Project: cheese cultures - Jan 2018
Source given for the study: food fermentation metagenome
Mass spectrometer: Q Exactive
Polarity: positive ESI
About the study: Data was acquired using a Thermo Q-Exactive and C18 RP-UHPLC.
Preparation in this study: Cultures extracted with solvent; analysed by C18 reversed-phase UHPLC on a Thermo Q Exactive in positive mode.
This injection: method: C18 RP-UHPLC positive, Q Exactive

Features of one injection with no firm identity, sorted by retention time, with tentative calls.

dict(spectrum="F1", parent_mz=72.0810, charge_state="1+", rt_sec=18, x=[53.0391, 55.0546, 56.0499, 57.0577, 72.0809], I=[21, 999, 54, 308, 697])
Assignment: Composition C4H10N+; not identified further. Confidence 1.00.
Assigned peaks: 72.0809 = precursor; 56.0499 = C3H6N+; 55.0546 = C4H7+

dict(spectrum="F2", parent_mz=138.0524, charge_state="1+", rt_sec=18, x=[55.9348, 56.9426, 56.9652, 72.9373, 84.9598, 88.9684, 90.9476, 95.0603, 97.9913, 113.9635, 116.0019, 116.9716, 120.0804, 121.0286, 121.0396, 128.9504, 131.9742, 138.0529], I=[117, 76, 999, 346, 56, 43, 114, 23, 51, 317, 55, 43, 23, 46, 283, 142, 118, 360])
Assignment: Likely inorganic or metal-containing ion. Confidence 0.80.

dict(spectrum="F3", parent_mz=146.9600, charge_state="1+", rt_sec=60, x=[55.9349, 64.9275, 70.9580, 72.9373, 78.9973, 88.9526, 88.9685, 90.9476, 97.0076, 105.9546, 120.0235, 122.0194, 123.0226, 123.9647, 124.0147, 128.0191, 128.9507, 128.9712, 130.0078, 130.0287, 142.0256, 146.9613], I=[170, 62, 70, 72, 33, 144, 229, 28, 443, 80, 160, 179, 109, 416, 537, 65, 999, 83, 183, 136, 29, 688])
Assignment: Likely inorganic or metal-containing ion. Confidence 0.80.

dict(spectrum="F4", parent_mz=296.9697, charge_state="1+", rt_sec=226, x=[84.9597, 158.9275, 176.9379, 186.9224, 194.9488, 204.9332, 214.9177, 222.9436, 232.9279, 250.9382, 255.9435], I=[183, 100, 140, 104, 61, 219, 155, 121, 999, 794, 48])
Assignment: Likely inorganic or metal-containing ion. Confidence 0.80.

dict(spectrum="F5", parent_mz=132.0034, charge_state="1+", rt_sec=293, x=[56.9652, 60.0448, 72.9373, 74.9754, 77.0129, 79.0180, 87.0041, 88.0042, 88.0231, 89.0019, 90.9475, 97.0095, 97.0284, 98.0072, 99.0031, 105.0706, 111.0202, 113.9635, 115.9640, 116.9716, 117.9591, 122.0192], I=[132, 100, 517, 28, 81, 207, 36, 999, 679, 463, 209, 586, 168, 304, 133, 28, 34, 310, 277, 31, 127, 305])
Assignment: No confident match or formula.

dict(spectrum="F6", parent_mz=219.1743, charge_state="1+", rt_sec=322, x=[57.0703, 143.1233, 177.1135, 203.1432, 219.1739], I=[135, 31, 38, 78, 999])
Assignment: Ion C15H23O+, likely [M+H]+ of C15H22O; structure open. Confidence 0.70.
Assigned peaks: 219.1739 = precursor; 203.1432 = C14H19O+; 57.0703 = C4H9+

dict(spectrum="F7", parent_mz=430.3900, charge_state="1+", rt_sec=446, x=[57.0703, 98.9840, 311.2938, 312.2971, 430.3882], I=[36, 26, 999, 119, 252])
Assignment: Tentative composition C25H52NO4+. Confidence 0.87.
Chance of each structure for C25H52NO4 [M]+: bis(2-hydroxyethyl)-methyl-(2-octadecanoyloxyethyl)azanium, CCCCCCCCCCCCCCCCCC(=O)OCC[N+](C)(CCO)CCO: 45%; not listed: 55%
Assigned peaks: 430.3882 = precursor; 311.2938 = C20H39O2+

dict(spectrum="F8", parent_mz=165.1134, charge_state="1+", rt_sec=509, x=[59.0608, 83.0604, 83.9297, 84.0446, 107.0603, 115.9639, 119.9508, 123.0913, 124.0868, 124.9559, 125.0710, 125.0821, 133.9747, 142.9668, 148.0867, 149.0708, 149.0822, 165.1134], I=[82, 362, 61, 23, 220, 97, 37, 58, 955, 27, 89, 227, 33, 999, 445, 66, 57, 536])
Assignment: Composition C8H13N4+; not identified further. Confidence 0.91.
Assigned peaks: 165.1134 = precursor; 149.0822 = C7H9N4+; 148.0867 = C8H10N3+; 125.0821 = C5H9N4+; 124.0868 = C6H10N3+; 123.0913 = C7H11N2+; 107.0603 = C6H7N2+; 83.0604 = C4H7N2+; 59.0608 = C2H7N2+

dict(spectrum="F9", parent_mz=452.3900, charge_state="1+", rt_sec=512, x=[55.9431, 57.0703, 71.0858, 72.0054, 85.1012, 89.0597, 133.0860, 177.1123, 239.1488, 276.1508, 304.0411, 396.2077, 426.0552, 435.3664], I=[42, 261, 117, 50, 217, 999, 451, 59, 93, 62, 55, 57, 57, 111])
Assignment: Unassigned.

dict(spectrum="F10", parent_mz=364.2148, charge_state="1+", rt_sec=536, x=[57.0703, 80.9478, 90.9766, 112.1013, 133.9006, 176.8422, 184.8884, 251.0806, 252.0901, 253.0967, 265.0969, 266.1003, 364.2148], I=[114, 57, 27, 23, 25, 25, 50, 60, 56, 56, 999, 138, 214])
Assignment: Ranked ion formulas (unconfirmed): C17H34NO5S+, score 0.32.

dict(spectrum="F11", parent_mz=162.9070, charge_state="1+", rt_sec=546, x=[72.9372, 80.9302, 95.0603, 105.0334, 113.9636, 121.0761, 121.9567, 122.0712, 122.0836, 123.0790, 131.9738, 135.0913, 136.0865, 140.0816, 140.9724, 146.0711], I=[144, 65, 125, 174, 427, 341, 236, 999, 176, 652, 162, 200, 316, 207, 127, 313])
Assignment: Unassigned.

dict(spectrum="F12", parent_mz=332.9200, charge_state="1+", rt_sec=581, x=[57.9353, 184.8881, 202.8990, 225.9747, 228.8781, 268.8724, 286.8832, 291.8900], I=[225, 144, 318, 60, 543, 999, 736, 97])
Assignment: Likely inorganic or metal-containing ion. Confidence 0.80.

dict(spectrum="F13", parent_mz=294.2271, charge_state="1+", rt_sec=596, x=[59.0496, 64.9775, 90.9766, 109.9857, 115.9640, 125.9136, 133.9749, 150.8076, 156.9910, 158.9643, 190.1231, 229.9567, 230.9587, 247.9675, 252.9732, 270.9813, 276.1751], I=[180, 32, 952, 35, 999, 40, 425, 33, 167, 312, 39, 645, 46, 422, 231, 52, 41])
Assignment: Likely inorganic or metal-containing ion. Confidence 0.80.

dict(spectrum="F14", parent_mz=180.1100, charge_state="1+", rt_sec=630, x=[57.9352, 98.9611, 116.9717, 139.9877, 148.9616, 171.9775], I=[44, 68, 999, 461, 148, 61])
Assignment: Likely inorganic or metal-containing ion. Confidence 0.80.

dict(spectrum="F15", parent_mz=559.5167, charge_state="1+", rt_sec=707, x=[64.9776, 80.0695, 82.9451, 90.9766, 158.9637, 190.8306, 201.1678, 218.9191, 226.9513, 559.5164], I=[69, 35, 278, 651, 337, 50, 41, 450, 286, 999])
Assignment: Likely inorganic or metal-containing ion. Confidence 0.80.

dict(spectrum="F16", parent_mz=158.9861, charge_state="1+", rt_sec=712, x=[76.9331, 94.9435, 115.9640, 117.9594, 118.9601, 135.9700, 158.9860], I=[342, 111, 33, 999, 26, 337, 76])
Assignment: Likely inorganic or metal-containing ion. Confidence 0.80.

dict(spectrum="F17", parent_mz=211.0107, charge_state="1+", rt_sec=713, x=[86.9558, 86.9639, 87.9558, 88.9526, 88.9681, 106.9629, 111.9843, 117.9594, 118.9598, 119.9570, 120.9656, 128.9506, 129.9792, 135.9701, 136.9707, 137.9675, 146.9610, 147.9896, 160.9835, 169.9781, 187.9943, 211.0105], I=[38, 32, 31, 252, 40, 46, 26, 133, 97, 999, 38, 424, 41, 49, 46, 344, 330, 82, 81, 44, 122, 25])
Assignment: Likely inorganic or metal-containing ion. Confidence 0.80.

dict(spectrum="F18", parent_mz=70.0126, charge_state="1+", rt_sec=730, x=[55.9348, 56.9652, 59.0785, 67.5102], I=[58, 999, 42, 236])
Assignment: Likely inorganic or metal-containing ion. This scan alone may not settle the call. Confidence 0.71.
